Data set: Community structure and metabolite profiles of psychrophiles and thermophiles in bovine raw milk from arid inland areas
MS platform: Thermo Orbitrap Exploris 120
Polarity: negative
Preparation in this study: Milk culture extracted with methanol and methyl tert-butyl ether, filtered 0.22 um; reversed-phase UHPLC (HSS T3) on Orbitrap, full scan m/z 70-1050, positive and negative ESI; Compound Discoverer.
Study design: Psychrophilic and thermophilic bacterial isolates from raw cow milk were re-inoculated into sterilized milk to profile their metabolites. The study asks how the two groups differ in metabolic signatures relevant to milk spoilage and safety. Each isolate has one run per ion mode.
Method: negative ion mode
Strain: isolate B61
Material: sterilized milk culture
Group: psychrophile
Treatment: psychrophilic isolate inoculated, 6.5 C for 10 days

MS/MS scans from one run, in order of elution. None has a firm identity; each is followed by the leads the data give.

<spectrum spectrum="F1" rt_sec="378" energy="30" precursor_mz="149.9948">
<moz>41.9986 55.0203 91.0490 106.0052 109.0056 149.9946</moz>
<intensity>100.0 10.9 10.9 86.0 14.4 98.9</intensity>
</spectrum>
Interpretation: Ion C5N3O3-, likely [M-H]- of C5HN3O3; structure open.

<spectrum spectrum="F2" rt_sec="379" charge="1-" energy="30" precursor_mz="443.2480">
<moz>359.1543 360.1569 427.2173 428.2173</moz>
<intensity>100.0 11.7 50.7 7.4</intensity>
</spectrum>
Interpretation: Tentative formulas, best first: C23H39O6S-, score 0.83. Top candidate: [M-H]- of C23H40O6S. If C23H39O6S-: fragment formulas: 427.2173 C22H35O6S-, 359.1543 C17H27O6S-. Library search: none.

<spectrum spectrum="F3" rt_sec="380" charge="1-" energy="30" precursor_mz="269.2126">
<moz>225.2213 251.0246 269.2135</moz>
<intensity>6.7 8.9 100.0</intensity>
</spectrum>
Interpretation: The ion is C16H29O3-. This scan alone may not settle the call.

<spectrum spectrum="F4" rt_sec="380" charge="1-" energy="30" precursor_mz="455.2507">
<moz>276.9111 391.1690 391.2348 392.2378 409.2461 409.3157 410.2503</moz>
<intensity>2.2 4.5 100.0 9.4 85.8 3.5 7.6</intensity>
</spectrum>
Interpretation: Neutral losses: CH2O2 to 409.2461, CH2O2 + H2O to 391.2348. No confident formula. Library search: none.

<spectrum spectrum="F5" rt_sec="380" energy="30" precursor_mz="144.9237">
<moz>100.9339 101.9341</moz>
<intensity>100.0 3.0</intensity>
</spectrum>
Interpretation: Reads as inorganic or metal-containing ion. This scan alone may not settle the call.

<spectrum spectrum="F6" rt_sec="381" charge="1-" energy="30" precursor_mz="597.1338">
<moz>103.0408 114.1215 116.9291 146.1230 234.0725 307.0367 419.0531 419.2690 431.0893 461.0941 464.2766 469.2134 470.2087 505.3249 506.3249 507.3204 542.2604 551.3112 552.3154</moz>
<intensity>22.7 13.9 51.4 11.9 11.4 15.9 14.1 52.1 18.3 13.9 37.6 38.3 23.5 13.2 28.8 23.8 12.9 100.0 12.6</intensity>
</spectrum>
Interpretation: Best ion formula, uncertain: C34H26ClO8-. Another ion of the same compound would help confirm this. Some main peaks are unassigned, so the spectrum may be mixed.

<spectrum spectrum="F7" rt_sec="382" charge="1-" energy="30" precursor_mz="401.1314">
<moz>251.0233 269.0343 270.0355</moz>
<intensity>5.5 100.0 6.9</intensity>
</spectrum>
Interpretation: Tentative formulas, best first: C17H26N2O5PS-, score 0.83. Top candidate: [M-H]- of C17H27N2O5PS. If C17H26N2O5PS-: fragments: 269.0343 C10H10N2O5P-, 251.0233 C10H8N2O4P-. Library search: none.

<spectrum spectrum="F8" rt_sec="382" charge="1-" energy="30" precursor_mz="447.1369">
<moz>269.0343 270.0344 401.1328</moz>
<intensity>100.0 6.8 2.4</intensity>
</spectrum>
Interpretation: Tentative formulas, best first: C23H22F3N2O2S-, score 0.65. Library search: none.

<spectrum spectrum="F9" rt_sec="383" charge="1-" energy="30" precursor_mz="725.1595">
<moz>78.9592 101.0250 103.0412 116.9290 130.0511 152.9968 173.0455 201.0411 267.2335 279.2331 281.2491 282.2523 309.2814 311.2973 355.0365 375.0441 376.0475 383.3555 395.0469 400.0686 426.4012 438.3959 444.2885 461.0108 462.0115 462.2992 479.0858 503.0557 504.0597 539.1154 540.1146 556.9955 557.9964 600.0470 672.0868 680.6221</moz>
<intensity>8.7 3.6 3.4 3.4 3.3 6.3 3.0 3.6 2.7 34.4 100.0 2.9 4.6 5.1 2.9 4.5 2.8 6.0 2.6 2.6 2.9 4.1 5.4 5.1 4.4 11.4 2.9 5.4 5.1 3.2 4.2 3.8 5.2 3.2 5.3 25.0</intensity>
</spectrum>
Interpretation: Best ion formula, uncertain: C31H33O20-. This scan alone may not settle the call.

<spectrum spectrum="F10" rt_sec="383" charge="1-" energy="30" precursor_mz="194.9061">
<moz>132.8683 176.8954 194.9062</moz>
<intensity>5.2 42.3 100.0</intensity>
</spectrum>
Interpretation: Reads as inorganic or metal-containing ion. This scan alone may not settle the call.

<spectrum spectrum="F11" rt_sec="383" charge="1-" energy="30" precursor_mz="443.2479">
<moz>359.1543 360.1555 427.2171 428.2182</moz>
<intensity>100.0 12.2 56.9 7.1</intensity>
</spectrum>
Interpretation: Tentative formulas, best first: C23H39O6S-, score 0.32. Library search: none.

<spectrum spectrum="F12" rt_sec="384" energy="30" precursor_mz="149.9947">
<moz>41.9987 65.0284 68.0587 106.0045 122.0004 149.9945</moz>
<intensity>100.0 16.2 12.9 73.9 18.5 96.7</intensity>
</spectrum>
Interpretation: Ion C5N3O3-, likely [M-H]- of C5HN3O3; structure open.

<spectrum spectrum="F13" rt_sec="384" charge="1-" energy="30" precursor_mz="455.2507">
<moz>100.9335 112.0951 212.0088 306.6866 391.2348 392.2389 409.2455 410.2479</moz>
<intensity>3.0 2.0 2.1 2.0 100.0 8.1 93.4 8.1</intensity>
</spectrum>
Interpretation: Neutral losses: CH2O2 to 409.2455, CH2O2 + H2O to 391.2348. No confident formula. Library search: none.

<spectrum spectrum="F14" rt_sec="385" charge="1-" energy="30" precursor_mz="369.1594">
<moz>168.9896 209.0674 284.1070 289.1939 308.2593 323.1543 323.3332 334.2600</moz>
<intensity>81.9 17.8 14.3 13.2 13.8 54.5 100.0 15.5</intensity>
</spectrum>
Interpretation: Neutral losses: CH2O2 to 323.1543, HPO3 to 289.1939. No confident formula. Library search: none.

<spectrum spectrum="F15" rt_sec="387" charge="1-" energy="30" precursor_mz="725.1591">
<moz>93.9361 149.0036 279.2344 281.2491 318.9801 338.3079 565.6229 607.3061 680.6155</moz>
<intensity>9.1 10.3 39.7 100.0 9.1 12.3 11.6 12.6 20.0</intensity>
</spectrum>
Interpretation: Best ion formula, uncertain: C31H33O20-. This scan alone may not settle the call.

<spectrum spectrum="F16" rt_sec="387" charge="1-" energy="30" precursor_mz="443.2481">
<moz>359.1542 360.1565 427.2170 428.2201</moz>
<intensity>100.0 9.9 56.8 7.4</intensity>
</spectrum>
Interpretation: Tentative formulas, best first: C23H39O6S-, score 0.82. Top candidate: [M-H]- of C23H40O6S. If C23H39O6S-: peaks explained: 427.2170 C22H35O6S-, 359.1542 C17H27O6S-. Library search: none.
